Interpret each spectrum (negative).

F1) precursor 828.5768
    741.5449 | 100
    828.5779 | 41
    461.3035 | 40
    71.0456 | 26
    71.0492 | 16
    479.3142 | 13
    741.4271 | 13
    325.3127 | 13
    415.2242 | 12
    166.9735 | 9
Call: A weak lead: PE 38:3, C43H80NO8P, [M+CH3COO]-. Another ion of the same compound would help confirm this. Retention 17.0 min. CE 21.5.

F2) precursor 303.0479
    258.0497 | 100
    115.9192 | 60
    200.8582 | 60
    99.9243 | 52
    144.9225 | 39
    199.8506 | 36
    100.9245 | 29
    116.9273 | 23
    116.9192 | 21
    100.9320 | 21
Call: Likely inorganic or metal-containing ion. Retention 1.5 min. CE 21.5.

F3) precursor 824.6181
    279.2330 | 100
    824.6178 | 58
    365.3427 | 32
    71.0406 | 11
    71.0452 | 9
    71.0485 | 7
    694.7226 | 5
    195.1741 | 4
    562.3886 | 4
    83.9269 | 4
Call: Best ion formula, uncertain: C47H87NO8P-. This spectrum alone may not be enough to confirm it. Retention 20.0 min. CE 21.5.

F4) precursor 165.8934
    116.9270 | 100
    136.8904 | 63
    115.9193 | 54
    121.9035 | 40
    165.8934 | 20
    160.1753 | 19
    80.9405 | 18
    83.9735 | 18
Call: Likely inorganic or metal-containing ion. Retention 2.1 min. CE 21.5.

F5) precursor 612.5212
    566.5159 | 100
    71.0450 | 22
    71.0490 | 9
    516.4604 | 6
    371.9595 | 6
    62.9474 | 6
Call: Precursor loses CH2O2 to 566.5159. Best ion formula, uncertain: C36H70NO6-. Retention 14.3 min. CE 21.5.

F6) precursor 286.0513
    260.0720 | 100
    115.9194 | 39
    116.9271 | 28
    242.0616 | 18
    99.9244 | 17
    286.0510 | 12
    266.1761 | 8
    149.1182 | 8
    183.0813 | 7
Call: Precursor loses CO2 to 242.0616. No confident formula. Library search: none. Retention 1.4 min. CE 21.5.

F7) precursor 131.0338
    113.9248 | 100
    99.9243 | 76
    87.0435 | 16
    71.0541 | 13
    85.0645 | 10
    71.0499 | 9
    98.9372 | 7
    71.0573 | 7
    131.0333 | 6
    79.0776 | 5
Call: No confident formula. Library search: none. The spectrum may be mixed. Retention 5.1 min. CE 21.5.

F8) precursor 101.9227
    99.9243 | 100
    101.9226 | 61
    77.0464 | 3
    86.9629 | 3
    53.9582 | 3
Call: Likely inorganic or metal-containing ion. The spectrum may be mixed. Retention 14.9 min. CE 21.5.

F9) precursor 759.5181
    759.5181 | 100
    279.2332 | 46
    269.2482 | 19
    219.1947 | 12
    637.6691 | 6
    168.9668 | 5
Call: Best ion formula, uncertain: C41H76O10P-. Retention 13.3 min. CE 21.5.

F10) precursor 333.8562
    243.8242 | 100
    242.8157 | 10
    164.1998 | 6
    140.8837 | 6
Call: Likely inorganic or metal-containing ion. Retention 18.5 min. CE 21.5.

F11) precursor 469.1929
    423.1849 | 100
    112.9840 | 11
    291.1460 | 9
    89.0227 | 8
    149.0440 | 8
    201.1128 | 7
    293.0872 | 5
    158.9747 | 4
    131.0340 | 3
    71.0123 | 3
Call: Composition C19H33O13-; not identified further. Retention 1.0 min. CE 21.5.

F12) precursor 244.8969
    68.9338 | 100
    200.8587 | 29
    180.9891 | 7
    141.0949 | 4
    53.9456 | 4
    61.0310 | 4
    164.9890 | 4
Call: Likely inorganic or metal-containing ion. Retention 8.5 min. CE 21.5.

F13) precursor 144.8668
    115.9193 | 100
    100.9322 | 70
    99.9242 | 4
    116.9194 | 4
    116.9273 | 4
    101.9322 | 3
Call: Likely inorganic or metal-containing ion. The spectrum may be mixed. Retention 1.4 min. CE 21.5.

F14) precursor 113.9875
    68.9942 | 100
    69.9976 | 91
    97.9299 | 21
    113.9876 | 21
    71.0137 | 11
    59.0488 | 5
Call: Precursor loses CO2 to 69.9976. No confident formula. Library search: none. The spectrum may be mixed. Retention 18.5 min. CE 21.5.

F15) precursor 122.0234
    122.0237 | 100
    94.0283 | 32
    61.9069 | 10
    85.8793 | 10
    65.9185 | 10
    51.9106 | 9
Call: Likely inorganic or metal-containing ion. Retention 5.0 min. CE 21.5.

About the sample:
Organism or sample type: Solanum lycopersicum
Acquired on: Thermo Q Exactive Plus Orbitrap
Preparation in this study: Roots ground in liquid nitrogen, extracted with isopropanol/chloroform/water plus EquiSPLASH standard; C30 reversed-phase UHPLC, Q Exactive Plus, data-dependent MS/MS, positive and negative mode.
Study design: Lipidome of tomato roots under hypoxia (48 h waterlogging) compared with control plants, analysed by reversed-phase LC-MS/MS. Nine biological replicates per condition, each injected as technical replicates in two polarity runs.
Run details: extract: isopropanol/chloroform/methanol lipid extraction; treatment: control (no waterlogging); strain: Moneymaker; material: roots; method: C30 reversed phase, negative mode
Data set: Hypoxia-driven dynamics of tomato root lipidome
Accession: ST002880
